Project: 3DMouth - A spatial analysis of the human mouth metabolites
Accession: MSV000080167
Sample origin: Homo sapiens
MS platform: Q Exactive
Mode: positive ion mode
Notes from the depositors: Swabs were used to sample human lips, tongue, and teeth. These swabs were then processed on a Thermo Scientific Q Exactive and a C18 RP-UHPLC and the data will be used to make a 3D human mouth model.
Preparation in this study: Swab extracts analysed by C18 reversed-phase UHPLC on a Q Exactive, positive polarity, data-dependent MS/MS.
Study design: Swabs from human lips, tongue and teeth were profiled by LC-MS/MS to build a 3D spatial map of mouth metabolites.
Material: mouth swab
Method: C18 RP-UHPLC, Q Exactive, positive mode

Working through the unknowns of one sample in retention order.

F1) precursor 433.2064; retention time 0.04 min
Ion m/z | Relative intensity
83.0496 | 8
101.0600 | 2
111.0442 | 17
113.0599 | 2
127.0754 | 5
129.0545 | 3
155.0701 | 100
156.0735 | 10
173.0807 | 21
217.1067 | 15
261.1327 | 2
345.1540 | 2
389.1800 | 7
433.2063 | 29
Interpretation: [M+H]+ of C20H32O10; best candidate, uncertain: 1,4,7,14,17,20-hexaoxacyclohexacosane-8,13,21,26-tetrone, O=C1CCCCC(=O)OCCOCCOC(=O)CCCCC(=O)OCCOCCO1. Likely class: Carboxylic acids and derivatives.
Assigned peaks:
  m/z 433.2063 C20H33O10+ (precursor)
  m/z 389.1800 C18H29O9+ (C2H4O lost)
  m/z 217.1067 C10H17O5+
  m/z 173.0807 C8H13O4+
  m/z 127.0754 C7H11O2+
  m/z 111.0442 C6H7O2+
  m/z 83.0496 C5H7O+
Possible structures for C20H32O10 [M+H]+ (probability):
  1,4,7,14,17,20-hexaoxacyclohexacosane-8,13,21,26-tetrone, O=C1CCCCC(=O)OCCOCCOC(=O)CCCCC(=O)OCCOCCO1 (0.67)
  other (0.33)

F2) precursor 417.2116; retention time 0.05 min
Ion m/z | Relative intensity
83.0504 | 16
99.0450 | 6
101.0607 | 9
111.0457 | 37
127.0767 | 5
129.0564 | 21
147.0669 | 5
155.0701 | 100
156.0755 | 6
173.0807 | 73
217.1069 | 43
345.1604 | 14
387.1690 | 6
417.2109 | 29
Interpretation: Likely formula C20H32O9 ([M+H]+, ion C20H33O9+).
Assigned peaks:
  m/z 417.2109 C20H33O9+ (precursor)
  m/z 387.1690 C18H27O9+ (C2H6 lost)
  m/z 217.1069 C10H17O5+
  m/z 173.0807 C8H13O4+
  m/z 147.0669 C6H11O4+
  m/z 129.0564 C6H9O3+
  m/z 127.0767 C7H11O2+
  m/z 111.0457 C6H7O2+
  m/z 101.0607 C5H9O2+
  m/z 99.0450 C5H7O2+
  m/z 83.0504 C5H7O+
Possible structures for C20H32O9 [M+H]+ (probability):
  O=C1CCCCC(=O)OCCOCCOC(=O)CCCCC(=O)OCCCCO1 (in silico) (0.12)
  CC1CCOC(=O)CCCCC(=O)OCCOCCOC(=O)CCCCC(=O)O1 (in silico) (0.03)
  other (0.85)

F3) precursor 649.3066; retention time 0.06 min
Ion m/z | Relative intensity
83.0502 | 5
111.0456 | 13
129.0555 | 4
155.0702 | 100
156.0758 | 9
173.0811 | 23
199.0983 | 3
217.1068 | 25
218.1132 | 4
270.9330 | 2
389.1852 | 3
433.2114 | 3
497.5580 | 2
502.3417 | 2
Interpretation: Ion formula probably C30H49O15+.
Assigned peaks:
  m/z 217.1068 C10H17O5+
  m/z 173.0811 C8H13O4+
  m/z 129.0555 C6H9O3+
  m/z 111.0456 C6H7O2+
  m/z 83.0502 C5H7O+
Possible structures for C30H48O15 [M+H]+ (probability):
  O=C1CCCCC(=O)OCCOCCOC(=O)CCCCC(=O)OCCOCCOC(=O)CCCCC(=O)OCCOCCO1 (in silico) (0.22)
  other (0.78)

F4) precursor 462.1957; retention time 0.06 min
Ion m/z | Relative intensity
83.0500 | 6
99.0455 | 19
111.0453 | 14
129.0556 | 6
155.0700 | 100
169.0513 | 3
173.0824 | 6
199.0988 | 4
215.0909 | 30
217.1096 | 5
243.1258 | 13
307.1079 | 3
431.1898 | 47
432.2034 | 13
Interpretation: Ranked ion formulas (unconfirmed): C20H32NO11+, score 0.41. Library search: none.

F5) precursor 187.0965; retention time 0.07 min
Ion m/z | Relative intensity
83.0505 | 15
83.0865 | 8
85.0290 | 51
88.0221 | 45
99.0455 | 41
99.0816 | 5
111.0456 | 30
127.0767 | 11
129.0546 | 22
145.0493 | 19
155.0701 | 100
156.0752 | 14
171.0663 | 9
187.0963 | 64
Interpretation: Likely formula C9H14O4 ([M+H]+, ion C9H15O4+).
Assigned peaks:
  m/z 187.0963 C9H15O4+ (precursor)
  m/z 171.0663 C8H11O4+ (CH4 lost)
  m/z 145.0493 C6H9O4+ (C3H6 lost)
  m/z 129.0546 C6H9O3+ (C3H6O lost)
  m/z 127.0767 C7H11O2+ (C2H4O2 lost)
  m/z 111.0456 C6H7O2+ (C3H8O2 lost)
  m/z 99.0816 C6H11O+ (C3H4O3 lost)
  m/z 99.0455 C5H7O2+ (C4H8O2 lost)
  m/z 85.0290 C4H5O2+ (C5H10O2 lost)
  m/z 83.0865 C6H11+ (C3H4O4 lost)
  m/z 83.0505 C5H7O+ (C4H8O3 lost)
Possible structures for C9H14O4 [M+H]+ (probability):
  4-(1-methoxyethoxy)-2,5-dimethylfuran-3-one, COC(C)OC1=C(C)OC(C)C1=O (0.16)
  other (0.84)

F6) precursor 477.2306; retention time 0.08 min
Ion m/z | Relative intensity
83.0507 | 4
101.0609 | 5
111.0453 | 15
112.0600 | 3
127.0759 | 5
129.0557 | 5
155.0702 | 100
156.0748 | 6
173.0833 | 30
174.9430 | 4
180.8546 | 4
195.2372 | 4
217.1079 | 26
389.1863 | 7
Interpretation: Likely formula C22H36O11 ([M+H]+, ion C22H37O11+).
Assigned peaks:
  m/z 389.1863 C18H29O9+ (C4H8O2 lost)
  m/z 217.1079 C10H17O5+
  m/z 173.0833 C8H13O4+
  m/z 129.0557 C6H9O3+
  m/z 127.0759 C7H11O2+
  m/z 111.0453 C6H7O2+
  m/z 101.0609 C5H9O2+
  m/z 83.0507 C5H7O+
Possible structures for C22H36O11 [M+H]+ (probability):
  O=C1CCCCC(=O)OCCOCCOC(=O)CCCCC(=O)OCCOCCOCCO1 (in silico) (0.20)
  other (0.80)

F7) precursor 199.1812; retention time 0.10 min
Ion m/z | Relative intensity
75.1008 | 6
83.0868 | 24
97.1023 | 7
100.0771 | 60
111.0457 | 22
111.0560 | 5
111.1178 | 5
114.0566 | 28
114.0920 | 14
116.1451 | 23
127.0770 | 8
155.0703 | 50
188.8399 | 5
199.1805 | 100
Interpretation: Ion formula probably C11H23N2O+. A better scan would help confirm this.
Assigned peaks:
  m/z 199.1805 C11H23N2O+ (precursor)
  m/z 116.1451 C7H18N+ (C4H5NO lost)
  m/z 114.0920 C6H12NO+ (C5H11N lost)
  m/z 111.1178 C8H15+ (C3H8N2O lost)
  m/z 100.0771 C5H10NO+ (C6H13N lost)
  m/z 97.1023 C7H13+ (C4H10N2O lost)
  m/z 83.0868 C6H11+ (C5H12N2O lost)

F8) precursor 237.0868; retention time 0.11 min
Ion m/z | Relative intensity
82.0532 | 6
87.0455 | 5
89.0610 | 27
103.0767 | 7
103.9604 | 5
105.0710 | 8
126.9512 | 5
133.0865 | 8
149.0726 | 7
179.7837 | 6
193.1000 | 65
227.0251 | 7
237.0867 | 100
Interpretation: Ranked ion formulas (unconfirmed): C11H13N2O4+, score 0.86; C9H18O5P+, score 0.10. The first would be C11H12N2O4 as [M+H]+. Assuming C11H13N2O4+: main product ions: 193.1000 C10H13N2O2+, 149.0726 C8H9N2O+, 105.0710 C8H9+, 89.0610 C4H9O2+, 87.0455 C4H7O2+. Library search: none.

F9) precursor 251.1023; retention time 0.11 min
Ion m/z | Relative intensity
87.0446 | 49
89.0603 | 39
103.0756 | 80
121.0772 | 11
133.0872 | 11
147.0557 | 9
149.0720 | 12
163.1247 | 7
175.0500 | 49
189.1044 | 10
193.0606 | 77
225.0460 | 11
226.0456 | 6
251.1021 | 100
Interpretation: Ranked ion formulas (unconfirmed): C12H15N2O4+, score 0.85. The first would be C12H14N2O4 as [M+H]+. Assuming C12H15N2O4+: main product ions: 193.0606 C9H9N2O3+, 189.1044 C11H13N2O+, 175.0500 C9H7N2O2+, 163.1247 C10H15N2+, 149.0720 C8H9N2O+, 147.0557 C8H7N2O+, 121.0772 C7H9N2+, 103.0756 C5H11O2+, 89.0603 C4H9O2+, 87.0446 C4H7O2+. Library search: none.

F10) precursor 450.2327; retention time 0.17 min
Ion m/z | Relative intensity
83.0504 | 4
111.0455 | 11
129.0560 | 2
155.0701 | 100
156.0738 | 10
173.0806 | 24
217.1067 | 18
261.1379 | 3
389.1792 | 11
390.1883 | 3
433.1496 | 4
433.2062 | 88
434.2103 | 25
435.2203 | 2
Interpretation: Likely 1,4,7,14,17,20-hexaoxacyclohexacosane-8,13,21,26-tetrone, O=C1CCCCC(=O)OCCOCCOC(=O)CCCCC(=O)OCCOCCO1 (C20H32O10, [M+NH4]+). Likely class: Carboxylic acids and derivatives.
Assigned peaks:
  m/z 433.2062 C20H33O10+ (NH3 lost)
  m/z 389.1792 C18H29O9+ (C2H7NO lost)
  m/z 217.1067 C10H17O5+
  m/z 173.0806 C8H13O4+
  m/z 111.0455 C6H7O2+
  m/z 83.0504 C5H7O+
Possible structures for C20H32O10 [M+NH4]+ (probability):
  1,4,7,14,17,20-hexaoxacyclohexacosane-8,13,21,26-tetrone, O=C1CCCCC(=O)OCCOCCOC(=O)CCCCC(=O)OCCOCCO1 (0.74)
  other (0.26)

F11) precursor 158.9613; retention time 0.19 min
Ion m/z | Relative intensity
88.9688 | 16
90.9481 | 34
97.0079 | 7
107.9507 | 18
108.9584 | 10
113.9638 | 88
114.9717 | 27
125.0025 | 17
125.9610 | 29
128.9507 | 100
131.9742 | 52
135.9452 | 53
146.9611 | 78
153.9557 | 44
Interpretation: Reads as inorganic or metal-containing ion.

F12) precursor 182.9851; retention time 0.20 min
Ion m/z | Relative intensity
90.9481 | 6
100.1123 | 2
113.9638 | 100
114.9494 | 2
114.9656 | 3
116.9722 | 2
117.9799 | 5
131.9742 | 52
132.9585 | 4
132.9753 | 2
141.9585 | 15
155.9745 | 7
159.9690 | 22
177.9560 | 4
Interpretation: Reads as inorganic or metal-containing ion.

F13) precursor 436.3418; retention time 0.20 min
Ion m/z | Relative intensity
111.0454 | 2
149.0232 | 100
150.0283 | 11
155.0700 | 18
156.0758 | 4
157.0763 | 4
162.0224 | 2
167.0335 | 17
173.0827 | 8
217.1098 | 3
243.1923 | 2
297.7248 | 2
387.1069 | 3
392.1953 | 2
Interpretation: Likely formula C26H42O4 ([M+NH4]+, ion C26H46NO4+). Likely class: Benzene and substituted derivatives. A better scan would help confirm this.
Assigned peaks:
  m/z 173.0827 C8H13O4+
  m/z 167.0335 C8H7O4+
  m/z 149.0232 C8H5O3+
Possible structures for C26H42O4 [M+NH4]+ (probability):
  Dinonyl phthalate, CCCCCCCCCOC(=O)c1ccccc1C(=O)OCCCCCCCCC (0.07)
  dinonan-2-yl benzene-1,3-dicarboxylate, CCCCCCCC(C)OC(=O)c1cccc(C(=O)OC(C)CCCCCCC)c1 (0.03)
  other (0.90)

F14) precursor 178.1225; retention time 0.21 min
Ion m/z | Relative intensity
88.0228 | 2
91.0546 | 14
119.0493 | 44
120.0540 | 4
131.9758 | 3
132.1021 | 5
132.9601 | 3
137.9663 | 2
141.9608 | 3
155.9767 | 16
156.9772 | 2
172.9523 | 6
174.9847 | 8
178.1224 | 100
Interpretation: Ion formula probably C11H16NO+.
Assigned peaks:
  m/z 178.1224 C11H16NO+ (precursor)
  m/z 119.0493 C8H7O+ (C3H9N lost)
  m/z 91.0546 C7H7+ (C4H9NO lost)

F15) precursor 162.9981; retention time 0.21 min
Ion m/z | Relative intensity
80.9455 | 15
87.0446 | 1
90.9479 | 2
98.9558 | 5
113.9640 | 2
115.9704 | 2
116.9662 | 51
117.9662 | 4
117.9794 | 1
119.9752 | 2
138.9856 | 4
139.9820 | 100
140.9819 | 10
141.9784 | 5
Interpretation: Reads as inorganic or metal-containing ion.

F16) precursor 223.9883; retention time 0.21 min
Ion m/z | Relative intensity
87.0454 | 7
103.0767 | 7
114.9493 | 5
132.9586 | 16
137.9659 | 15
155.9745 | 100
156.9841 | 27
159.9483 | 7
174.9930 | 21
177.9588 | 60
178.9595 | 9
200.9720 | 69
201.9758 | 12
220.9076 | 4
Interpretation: Reads as inorganic or metal-containing ion.

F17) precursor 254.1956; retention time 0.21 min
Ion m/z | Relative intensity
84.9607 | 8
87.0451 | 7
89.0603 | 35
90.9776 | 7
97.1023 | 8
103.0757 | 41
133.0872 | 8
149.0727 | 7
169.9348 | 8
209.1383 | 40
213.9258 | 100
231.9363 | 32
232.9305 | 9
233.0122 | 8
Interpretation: Ion formula probably C11H28NO5+. Much of the strong signal is not assigned to this ion.

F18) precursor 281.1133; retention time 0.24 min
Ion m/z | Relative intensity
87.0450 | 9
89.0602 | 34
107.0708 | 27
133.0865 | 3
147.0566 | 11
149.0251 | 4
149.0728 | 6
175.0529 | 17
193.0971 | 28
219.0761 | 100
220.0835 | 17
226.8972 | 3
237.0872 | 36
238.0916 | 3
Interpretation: Ion formula probably C13H17N2O5+. A better scan would help confirm this.
Assigned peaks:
  m/z 237.0872 C11H13N2O4+ (C2H4O lost)
  m/z 219.0761 C11H11N2O3+ (C2H6O2 lost)
  m/z 193.0971 C10H13N2O2+ (C3H4O3 lost)
  m/z 175.0529 C9H7N2O2+ (C4H10O3 lost)
  m/z 149.0728 C8H9N2O+ (C5H8O4 lost)
  m/z 149.0251 C8H5O3+ (C5H12N2O2 lost)
  m/z 147.0566 C8H7N2O+ (C5H10O4 lost)
  m/z 107.0708 C4H11O3+ (C9H6N2O2 lost)
  m/z 89.0602 C4H9O2+ (C9H8N2O3 lost)
  m/z 87.0450 C4H7O2+ (C9H10N2O3 lost)
Possible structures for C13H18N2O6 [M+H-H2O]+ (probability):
  Cc1ccc(NC(=O)OCCO)cc1NC(=O)OCCO (0.21)
  other (0.79)

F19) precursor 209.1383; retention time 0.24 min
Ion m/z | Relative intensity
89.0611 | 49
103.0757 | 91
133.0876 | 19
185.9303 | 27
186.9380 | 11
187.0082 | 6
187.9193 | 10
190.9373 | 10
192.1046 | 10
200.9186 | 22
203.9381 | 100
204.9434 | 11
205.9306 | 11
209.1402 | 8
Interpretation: Ion formula C9H21O5+; adduct and structure open. Much of the strong signal is not assigned to this ion.

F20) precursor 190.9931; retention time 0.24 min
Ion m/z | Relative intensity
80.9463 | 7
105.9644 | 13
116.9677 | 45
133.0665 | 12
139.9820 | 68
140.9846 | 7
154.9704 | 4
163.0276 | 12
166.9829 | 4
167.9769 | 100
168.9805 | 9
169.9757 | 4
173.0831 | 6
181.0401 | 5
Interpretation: Reads as inorganic or metal-containing ion.

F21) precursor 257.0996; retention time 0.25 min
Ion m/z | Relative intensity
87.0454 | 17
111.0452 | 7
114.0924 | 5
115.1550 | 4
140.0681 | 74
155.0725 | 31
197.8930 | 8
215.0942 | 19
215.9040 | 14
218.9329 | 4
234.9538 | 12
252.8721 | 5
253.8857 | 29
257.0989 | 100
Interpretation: Ion formula C10H18NaO6+; adduct and structure open. Another ion of the same compound would help confirm this. Much of the strong signal is not assigned to this ion.

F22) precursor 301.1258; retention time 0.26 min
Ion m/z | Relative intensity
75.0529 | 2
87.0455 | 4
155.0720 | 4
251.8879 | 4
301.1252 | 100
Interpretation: Ion formula probably C12H22NaO7+. A better scan would help confirm this.
Assigned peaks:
  m/z 301.1252 C12H22NaO7+ (precursor)
  m/z 87.0455 C4H7O2+

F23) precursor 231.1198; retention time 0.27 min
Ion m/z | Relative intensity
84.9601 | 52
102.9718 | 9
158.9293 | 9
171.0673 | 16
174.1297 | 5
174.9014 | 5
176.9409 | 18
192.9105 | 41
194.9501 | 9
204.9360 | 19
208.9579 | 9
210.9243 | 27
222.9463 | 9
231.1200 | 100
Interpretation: Ion formula probably C9H20NaO5+. A better scan would help confirm this. Much of the strong signal is not assigned to this ion.

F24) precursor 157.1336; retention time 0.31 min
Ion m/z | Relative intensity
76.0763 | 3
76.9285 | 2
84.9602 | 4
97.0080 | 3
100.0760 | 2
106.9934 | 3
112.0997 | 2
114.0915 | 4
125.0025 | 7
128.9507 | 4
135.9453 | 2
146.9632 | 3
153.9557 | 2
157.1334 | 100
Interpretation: Likely formula C8H16N2O ([M+H]+, ion C8H17N2O+).

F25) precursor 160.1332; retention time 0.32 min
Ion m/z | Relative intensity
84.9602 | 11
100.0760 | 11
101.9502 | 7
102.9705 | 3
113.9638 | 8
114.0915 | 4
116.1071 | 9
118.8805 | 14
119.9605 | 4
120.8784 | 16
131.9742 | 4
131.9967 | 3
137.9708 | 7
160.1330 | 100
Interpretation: Ion formula C8H18NO2+; adduct and structure open.

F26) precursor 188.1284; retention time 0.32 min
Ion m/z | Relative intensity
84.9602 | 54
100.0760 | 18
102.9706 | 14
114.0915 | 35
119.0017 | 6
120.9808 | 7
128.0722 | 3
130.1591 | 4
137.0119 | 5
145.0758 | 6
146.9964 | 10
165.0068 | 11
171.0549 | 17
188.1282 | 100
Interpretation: Ion formula probably C9H18NO3+.

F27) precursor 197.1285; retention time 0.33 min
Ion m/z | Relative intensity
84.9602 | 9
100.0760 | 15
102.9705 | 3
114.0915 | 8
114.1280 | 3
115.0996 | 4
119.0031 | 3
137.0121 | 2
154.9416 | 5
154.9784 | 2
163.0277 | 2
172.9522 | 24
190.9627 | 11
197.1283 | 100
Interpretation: Ion formula probably C10H17N2O2+. A better scan would help confirm this.

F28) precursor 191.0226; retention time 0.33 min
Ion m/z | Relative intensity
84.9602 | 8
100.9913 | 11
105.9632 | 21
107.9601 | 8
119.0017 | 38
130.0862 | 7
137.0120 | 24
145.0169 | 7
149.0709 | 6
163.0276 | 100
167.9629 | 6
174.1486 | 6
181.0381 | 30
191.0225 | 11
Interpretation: Likely calcium adduct ion: CaC5H11O5+. A better scan would help confirm this.

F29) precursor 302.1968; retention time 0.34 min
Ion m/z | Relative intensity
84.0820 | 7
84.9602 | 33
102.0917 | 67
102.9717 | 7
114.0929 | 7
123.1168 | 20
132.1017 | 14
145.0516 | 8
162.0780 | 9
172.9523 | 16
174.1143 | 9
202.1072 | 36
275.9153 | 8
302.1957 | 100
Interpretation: Ion formula probably C15H28NO5+.
Assigned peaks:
  m/z 302.1957 C15H28NO5+ (precursor)
  m/z 202.1072 C9H16NO4+ (C6H12O lost)
  m/z 174.1143 C8H16NO3+ (C7H12O2 lost)
  m/z 162.0780 C6H12NO4+ (C9H16O lost)
  m/z 145.0516 C6H9O4+ (C9H19NO lost)
  m/z 132.1017 C6H14NO2+ (C9H14O3 lost)
  m/z 123.1168 C9H15+ (C6H13NO5 lost)
  m/z 114.0929 C6H12NO+ (C9H16O4 lost)
  m/z 102.0917 C5H12NO+
  m/z 84.0820 C5H10N+
Possible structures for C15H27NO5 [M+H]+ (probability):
  CC1(C)CC(OC(=O)CCC(=O)O)CC(C)(C)N1CCO (0.18)
  other (0.82)
